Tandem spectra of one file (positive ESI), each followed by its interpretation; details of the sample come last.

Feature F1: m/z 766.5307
strong (>30%): 133.0858 [C6H13O3+] 291.2318 [C19H31O2+] 749.5042 [C39H73O13+ (NH3 lost)] 766.5300 [C39H76NO13+ precursor]
medium (5-30%): 87.0440 [C4H7O2+] 89.0595 [C4H9O2+] 131.0703 [C6H11O3+] 177.1120 [C8H17O4+] 247.2057 [C17H27O+] 335.2585 [C21H35O3+]
Interpretation: [M+NH4]+ of C39H72O13; best candidate, uncertain: CCCCCCCCCc1ccc(OCCOCCOCCOCCOCCOCCOCCOCCOCCOCCOCCOCCO)cc1. Class: Phenol ethers. Eluted at 12.0 min.
Possible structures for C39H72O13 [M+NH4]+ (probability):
  0.68 CCCCCCCCCc1ccc(OCCOCCOCCOCCOCCOCCOCCOCCOCCOCCOCCOCCO)cc1
  0.32 something else

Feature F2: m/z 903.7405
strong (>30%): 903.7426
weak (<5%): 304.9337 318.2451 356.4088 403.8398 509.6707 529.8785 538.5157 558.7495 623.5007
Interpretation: The ion is C57H100NaO6+. This ion alone may not settle the call. Eluted at 13.4 min.

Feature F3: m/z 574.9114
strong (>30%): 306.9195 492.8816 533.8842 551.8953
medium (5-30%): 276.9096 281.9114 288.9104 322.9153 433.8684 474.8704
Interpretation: Reads as inorganic or metal-containing ion. Eluted at 14.5 min.

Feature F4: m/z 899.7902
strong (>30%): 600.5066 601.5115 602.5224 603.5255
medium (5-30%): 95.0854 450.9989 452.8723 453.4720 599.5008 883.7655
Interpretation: The ion is C57H104NO6+. What was isolated is the M+1 isotope of that ion. Eluted at 14.9 min.

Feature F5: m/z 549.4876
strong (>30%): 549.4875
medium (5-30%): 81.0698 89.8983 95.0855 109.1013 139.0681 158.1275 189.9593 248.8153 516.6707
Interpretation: Best ion formula, uncertain: C35H65O4+. Eluted at 15.2 min.

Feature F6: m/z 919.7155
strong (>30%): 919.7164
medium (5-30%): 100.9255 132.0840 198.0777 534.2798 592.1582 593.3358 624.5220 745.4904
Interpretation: The ion is C57H100KO6+. This ion alone may not settle the call. Eluted at 17.4 min.

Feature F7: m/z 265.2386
strong (>30%): 84.0806 [C5H10N+] 112.1118 [C7H14N+] 129.1384 [C7H17N2+] 191.1541 [C12H19N2+ (C3H10N2 lost)] 265.2384 [C15H29N4+ precursor]
medium (5-30%): 110.0962 [C7H12N+] 120.0806 [C8H10N+] 122.0963 [C8H12N+] 137.1071 [C8H13N2+] 177.1385 [C11H17N2+ (C4H12N2 lost)]
Interpretation: Ion C15H29N4+, likely [M+H]+ of C15H28N4; structure open. Eluted at 17.6 min.
Possible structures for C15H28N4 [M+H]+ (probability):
  0.17 NCCCNCCCCNCCCc1cccnc1 (in silico)
  0.83 something else

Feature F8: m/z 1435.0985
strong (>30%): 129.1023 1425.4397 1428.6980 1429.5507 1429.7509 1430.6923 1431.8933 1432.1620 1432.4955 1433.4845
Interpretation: Fragments with one fitting formula: 129.1023 C6H13N2O+. Eluted at 17.6 min.

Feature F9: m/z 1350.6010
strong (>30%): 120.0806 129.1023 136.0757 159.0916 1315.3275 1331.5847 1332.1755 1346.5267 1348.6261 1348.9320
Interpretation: Fragments with one fitting formula: 159.0916 C10H11N2+, 136.0757 C8H10NO+, 129.1023 C6H13N2O+, 120.0806 C8H10N+. Commonly read as 159.0916 (tryptophan immonium), 136.0757 (tyrosine immonium), 120.0806 (phenylalanine immonium), though other structures fit. Eluted at 17.6 min.

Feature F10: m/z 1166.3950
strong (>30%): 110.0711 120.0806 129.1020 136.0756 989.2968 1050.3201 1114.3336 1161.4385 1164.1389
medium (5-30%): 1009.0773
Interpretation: Fragments with one fitting formula: 136.0756 C8H10NO+, 129.1020 C6H13N2O+, 120.0806 C8H10N+, 110.0711 C5H8N3+. Commonly read as 136.0756 (tyrosine immonium), 120.0806 (phenylalanine immonium), 110.0711 (histidine immonium), though other structures fit. Eluted at 17.7 min.

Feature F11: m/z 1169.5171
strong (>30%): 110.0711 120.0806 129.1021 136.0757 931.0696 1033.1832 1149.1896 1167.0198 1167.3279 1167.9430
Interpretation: Fragments with one fitting formula: 136.0757 C8H10NO+, 129.1021 C6H13N2O+, 120.0806 C8H10N+, 110.0711 C5H8N3+. Commonly read as 136.0757 (tyrosine immonium), 120.0806 (phenylalanine immonium), 110.0711 (histidine immonium), though other structures fit. Eluted at 17.7 min.

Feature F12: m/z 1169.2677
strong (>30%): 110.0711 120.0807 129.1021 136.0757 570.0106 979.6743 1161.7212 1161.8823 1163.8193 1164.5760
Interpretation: Fragments with one fitting formula: 136.0757 C8H10NO+, 129.1021 C6H13N2O+, 120.0807 C8H10N+, 110.0711 C5H8N3+. Commonly read as 136.0757 (tyrosine immonium), 120.0807 (phenylalanine immonium), 110.0711 (histidine immonium), though other structures fit. Eluted at 17.7 min.

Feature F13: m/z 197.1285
strong (>30%): 70.0650 [C4H8N+] 116.9718 125.0708 [C6H9N2O+ (C4H8O lost)] 153.1021 [C8H13N2O+ (C2H4O lost)] 181.0970 [C9H13N2O2+ (CH4 lost)]
medium (5-30%): 116.9859 121.0759 [C7H9N2+ (C3H8O2 lost)] 135.0915 [C8H11N2+ (C2H6O2 lost)] 163.0864 [C9H11N2O+ (CH6O lost)] 175.9850
Interpretation: Best ion formula, uncertain: C10H17N2O2+. Eluted at 18.4 min.

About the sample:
Sample origin: Bifidobacterium longum
Instrument: Orbitrap Fusion Lumos
Preparation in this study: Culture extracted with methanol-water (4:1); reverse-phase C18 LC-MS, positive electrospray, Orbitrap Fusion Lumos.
Material: culture
Extract: methanol-water (4:1)
Method: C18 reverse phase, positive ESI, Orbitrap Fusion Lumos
Treatment: cholic acid and deoxycholic acid without GR-7
Time: 8 hours
Data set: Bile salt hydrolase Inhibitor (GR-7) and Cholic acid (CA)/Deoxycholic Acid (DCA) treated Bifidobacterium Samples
Tags: Bifidobacterium, Bile Acids, GR-7
